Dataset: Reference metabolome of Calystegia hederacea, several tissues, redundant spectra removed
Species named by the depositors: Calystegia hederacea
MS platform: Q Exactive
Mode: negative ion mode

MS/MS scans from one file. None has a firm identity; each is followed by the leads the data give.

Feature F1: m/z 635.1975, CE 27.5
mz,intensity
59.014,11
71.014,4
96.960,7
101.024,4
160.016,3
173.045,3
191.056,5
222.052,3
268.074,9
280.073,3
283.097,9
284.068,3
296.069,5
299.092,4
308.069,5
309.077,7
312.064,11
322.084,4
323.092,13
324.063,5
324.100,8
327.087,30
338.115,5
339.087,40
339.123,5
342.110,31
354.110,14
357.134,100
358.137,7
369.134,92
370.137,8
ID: C30H35O15-; most likely C30H36O15 as [M-H]-. No structure assigned.

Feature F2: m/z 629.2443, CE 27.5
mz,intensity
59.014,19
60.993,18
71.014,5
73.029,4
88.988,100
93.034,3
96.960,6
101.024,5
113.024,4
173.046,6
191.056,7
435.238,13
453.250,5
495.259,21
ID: Best ion formula, uncertain: C29H41O15-.
Fragment ions: m/z 59.014 C2H3O2- | m/z 60.993 CHO3- | m/z 71.014 C3H3O2- | m/z 88.988 C2HO4- | m/z 101.024 C4H5O3- | m/z 173.046 C7H9O5- | m/z 191.056 C7H11O6- | m/z 453.250 C24H37O8-

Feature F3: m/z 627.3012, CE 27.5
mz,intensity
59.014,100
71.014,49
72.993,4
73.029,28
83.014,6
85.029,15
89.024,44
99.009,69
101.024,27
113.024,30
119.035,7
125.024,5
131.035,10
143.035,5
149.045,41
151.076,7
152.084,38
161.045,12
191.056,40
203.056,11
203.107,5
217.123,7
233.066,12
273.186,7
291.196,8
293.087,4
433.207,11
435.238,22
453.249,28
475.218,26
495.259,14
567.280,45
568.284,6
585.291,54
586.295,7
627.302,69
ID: Best ion formula, uncertain: C31H47O13-.
Fragment ions: m/z 59.014 C2H3O2- | m/z 71.014 C3H3O2- | m/z 73.029 C3H5O2- | m/z 83.014 C4H3O2- | m/z 85.029 C4H5O2- | m/z 89.024 C3H5O3- | m/z 99.009 C4H3O3- | m/z 101.024 C4H5O3- | m/z 113.024 C5H5O3- | m/z 119.035 C4H7O4- | m/z 125.024 C6H5O3- | m/z 131.035 C5H7O4- | m/z 143.035 C6H7O4- | m/z 149.045 C5H9O5- | m/z 151.076 C9H11O2- | m/z 152.084 C9H12O2-• | m/z 161.045 C6H9O5- | m/z 191.056 C7H11O6- | m/z 203.056 C8H11O6- | m/z 203.107 C13H15O2- | m/z 217.123 C14H17O2- | m/z 233.066 C9H13O7- | m/z 273.186 C18H25O2- | m/z 291.196 C18H27O3- | m/z 495.259 C26H39O9- | m/z 627.302 C31H47O13- precursor

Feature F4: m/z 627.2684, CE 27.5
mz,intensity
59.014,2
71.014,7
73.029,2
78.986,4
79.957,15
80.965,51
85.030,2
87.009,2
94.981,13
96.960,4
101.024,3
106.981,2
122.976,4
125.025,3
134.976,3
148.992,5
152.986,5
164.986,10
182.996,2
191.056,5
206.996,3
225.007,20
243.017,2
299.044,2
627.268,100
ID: C27H47O14S-; most likely C27H48O14S as [M-H]-. No structure assigned.
Fragment ions: m/z 59.014 C2H3O2- | m/z 71.014 C3H3O2- | m/z 78.986 CH3O2S- | m/z 80.965 HO3S- | m/z 85.030 C4H5O2- | m/z 87.009 C3H3O3- | m/z 94.981 CH3O3S- | m/z 96.960 HO4S- | m/z 101.024 C4H5O3- | m/z 106.981 C2H3O3S- | m/z 122.976 C2H3O4S- | m/z 125.025 C6H5O3- | m/z 134.976 C3H3O4S- | m/z 148.992 C4H5O4S- | m/z 152.986 C3H5O5S- | m/z 164.986 C4H5O5S- | m/z 191.056 C7H11O6- | m/z 225.007 C6H9O7S- | m/z 627.268 C27H47O14S- precursor

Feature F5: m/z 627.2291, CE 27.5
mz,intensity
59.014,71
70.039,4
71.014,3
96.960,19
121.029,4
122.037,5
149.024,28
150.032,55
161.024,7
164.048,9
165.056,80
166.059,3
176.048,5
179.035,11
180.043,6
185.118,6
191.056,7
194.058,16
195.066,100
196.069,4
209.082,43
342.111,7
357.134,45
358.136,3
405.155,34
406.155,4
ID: [M+CH3COO]- of C27H36O13; a weak lead is Citrusin B, COc1cc(C(O)C(CO)Oc2c(OC)cc(C=CCO)cc2OC)ccc1OC1OC(CO)C(O)C(O)C1O or something close to it. Class: Lignan glycosides.
Possible structures for C27H36O13 [M+CH3COO]- (probability): Citrusin B, COc1cc(C(O)C(CO)Oc2c(OC)cc(C=CCO)cc2OC)ccc1OC1OC(CO)C(O)C(O)C1O: 38% | none of these: 62%
Fragment ions: m/z 59.014 C2H3O2- | m/z 149.024 C8H5O3- | m/z 150.032 C8H6O3-• | m/z 161.024 C9H5O3- | m/z 165.056 C9H9O3- | m/z 179.035 C9H7O4- | m/z 185.118 C10H17O3- | m/z 191.056 C7H11O6- | m/z 194.058 C10H10O4-• | m/z 195.066 C10H11O4- | m/z 209.082 C11H13O4- | m/z 405.155 C21H25O8-

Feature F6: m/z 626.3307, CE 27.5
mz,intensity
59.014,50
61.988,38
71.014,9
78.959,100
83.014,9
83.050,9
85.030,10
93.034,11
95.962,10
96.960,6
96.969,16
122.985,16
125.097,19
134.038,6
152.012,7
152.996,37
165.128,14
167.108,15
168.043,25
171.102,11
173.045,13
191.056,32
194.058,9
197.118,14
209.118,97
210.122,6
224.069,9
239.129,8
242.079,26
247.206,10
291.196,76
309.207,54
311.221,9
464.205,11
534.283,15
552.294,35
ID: Best ion formula, uncertain: C28H53NO12P-.
Fragment ions: m/z 59.014 C2H3O2- | m/z 71.014 C3H3O2- | m/z 78.959 O3P- | m/z 83.014 C4H3O2- | m/z 83.050 C5H7O- | m/z 85.030 C4H5O2- | m/z 93.034 C6H5O- | m/z 96.969 H2O4P- | m/z 122.985 C2H4O4P- | m/z 125.097 C8H13O- | m/z 152.012 C3H7NO4P- | m/z 152.996 C3H6O5P- | m/z 165.128 C11H17O- | m/z 167.108 C10H15O2- | m/z 168.043 C4H11NO4P- | m/z 171.102 C9H15O3- | m/z 173.045 C7H9O5- | m/z 191.056 C7H11O6- | m/z 197.118 C11H17O3- | m/z 209.118 C12H17O3- | m/z 224.069 C7H15NO5P- | m/z 239.129 C13H19O4- | m/z 242.079 C11H14O6-• | m/z 291.196 C18H27O3- | m/z 309.207 C18H29O4- | m/z 464.205 C20H35NO9P-

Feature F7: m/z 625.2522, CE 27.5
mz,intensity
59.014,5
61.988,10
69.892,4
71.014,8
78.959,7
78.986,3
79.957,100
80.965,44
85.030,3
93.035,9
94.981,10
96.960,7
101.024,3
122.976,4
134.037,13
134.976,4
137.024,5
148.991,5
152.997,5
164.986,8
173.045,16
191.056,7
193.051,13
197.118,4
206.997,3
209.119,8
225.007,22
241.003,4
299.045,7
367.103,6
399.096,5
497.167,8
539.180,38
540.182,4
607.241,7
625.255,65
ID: C27H45O14S-; most likely C27H46O14S as [M-H]-. No structure assigned.
Fragment ions: m/z 59.014 C2H3O2- | m/z 71.014 C3H3O2- | m/z 80.965 HO3S- | m/z 93.035 C6H5O- | m/z 94.981 CH3O3S- | m/z 96.960 HO4S- | m/z 122.976 C2H3O4S- | m/z 134.037 C8H6O2-• | m/z 137.024 C7H5O3- | m/z 148.991 C4H5O4S- | m/z 164.986 C4H5O5S- | m/z 173.045 C7H9O5- | m/z 191.056 C7H11O6- | m/z 193.051 C10H9O4- | m/z 209.119 C12H17O3- | m/z 225.007 C6H9O7S- | m/z 299.045 C9H15O9S- | m/z 539.180 C22H35O13S- loss of C5H10O | m/z 625.255 C27H45O14S- precursor

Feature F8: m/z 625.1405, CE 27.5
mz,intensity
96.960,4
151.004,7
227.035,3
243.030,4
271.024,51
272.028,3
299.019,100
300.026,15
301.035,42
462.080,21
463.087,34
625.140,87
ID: The ion is C27H29O17-.

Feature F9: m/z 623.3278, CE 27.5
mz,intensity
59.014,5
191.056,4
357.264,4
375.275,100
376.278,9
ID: C29H51O14-; most likely C29H52O14 as [M-H]-. No structure assigned.

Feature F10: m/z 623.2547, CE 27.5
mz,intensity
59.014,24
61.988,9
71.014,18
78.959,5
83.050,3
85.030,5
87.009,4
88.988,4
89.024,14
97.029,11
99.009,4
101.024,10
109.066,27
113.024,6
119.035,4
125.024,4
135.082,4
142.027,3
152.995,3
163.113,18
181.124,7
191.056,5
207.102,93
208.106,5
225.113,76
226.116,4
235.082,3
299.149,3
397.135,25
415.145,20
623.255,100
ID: Best ion formula, uncertain: C27H43O16-.
Fragment ions: m/z 59.014 C2H3O2- | m/z 71.014 C3H3O2- | m/z 85.030 C4H5O2- | m/z 87.009 C3H3O3- | m/z 88.988 C2HO4- | m/z 89.024 C3H5O3- | m/z 97.029 C5H5O2- | m/z 99.009 C4H3O3- | m/z 101.024 C4H5O3- | m/z 109.066 C7H9O- | m/z 113.024 C5H5O3- | m/z 125.024 C6H5O3- | m/z 135.082 C9H11O- | m/z 163.113 C11H15O- | m/z 181.124 C11H17O2- | m/z 191.056 C7H11O6- | m/z 207.102 C12H15O3- | m/z 225.113 C12H17O4- | m/z 397.135 C15H25O12- | m/z 623.255 C27H43O16- precursor

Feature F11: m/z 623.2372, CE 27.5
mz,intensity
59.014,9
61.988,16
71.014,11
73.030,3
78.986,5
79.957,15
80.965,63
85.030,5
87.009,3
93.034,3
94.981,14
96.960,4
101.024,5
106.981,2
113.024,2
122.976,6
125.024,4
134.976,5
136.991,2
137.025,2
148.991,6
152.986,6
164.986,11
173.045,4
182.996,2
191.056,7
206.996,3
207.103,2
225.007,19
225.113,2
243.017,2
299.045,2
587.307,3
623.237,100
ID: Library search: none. No confident formula. By mass alone: 125.024 C6H5O3-, 101.024 C4H5O3-, 87.009 C3H3O3-, 85.030 C4H5O2-, 71.014 C3H3O2-, 59.014 C2H3O2-.

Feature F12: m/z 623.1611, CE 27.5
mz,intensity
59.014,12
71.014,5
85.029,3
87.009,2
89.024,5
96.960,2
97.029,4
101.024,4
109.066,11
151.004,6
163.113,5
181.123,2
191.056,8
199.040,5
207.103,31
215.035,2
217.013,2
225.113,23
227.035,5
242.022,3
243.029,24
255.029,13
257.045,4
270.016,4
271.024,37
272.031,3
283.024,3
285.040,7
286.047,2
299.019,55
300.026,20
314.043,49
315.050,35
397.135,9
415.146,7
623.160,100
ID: The ion is C28H31O16-.

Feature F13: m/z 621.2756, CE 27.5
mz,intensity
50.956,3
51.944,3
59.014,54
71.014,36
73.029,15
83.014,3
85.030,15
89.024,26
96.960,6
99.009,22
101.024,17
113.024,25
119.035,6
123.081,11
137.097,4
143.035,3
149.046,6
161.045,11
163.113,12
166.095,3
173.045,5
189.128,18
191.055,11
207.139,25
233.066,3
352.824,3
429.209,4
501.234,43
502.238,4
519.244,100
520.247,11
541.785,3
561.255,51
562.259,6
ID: The ion is C28H45O15-.
Fragment ions: m/z 59.014 C2H3O2- | m/z 71.014 C3H3O2- | m/z 73.029 C3H5O2- | m/z 85.030 C4H5O2- | m/z 89.024 C3H5O3- | m/z 99.009 C4H3O3- | m/z 101.024 C4H5O3- | m/z 113.024 C5H5O3- | m/z 119.035 C4H7O4- | m/z 123.081 C8H11O- | m/z 149.046 C5H9O5- | m/z 161.045 C6H9O5- | m/z 163.113 C11H15O- | m/z 173.045 C7H9O5- | m/z 189.128 C13H17O- | m/z 207.139 C13H19O2- | m/z 501.234 C24H37O11-

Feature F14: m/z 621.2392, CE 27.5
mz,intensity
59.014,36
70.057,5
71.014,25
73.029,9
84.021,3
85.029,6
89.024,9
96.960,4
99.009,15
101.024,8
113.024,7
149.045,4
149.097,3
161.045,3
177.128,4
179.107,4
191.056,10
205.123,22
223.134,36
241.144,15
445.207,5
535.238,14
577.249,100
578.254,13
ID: C27H41O16-; most likely C27H42O16 as [M-H]-. No structure assigned.
Fragment ions: m/z 59.014 C2H3O2- | m/z 71.014 C3H3O2- | m/z 73.029 C3H5O2- | m/z 85.029 C4H5O2- | m/z 89.024 C3H5O3- | m/z 99.009 C4H3O3- | m/z 101.024 C4H5O3- | m/z 113.024 C5H5O3- | m/z 149.045 C5H9O5- | m/z 191.056 C7H11O6- | m/z 205.123 C13H17O2- | m/z 223.134 C13H19O3- | m/z 241.144 C13H21O4-

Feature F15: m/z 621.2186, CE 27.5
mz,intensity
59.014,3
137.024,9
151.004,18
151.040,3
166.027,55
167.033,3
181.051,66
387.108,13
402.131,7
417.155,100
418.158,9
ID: C30H37O14-; most likely C30H38O14 as [M-H]-. No structure assigned. Class: Lignan glycosides.
Possible structures for C30H38O14 [M-H]- (probability): COc1cc(C2OCC3C(c4cc(OC)c(OC5OC(COC(C)=O)C(O)C(O)C5O)c(OC)c4)OCC23)cc(OC)c1O: 26% | none of these: 74%
Fragment ions: m/z 137.024 C7H5O3- | m/z 166.027 C8H6O4-• | m/z 181.051 C9H9O4- | m/z 387.108 C20H19O8-
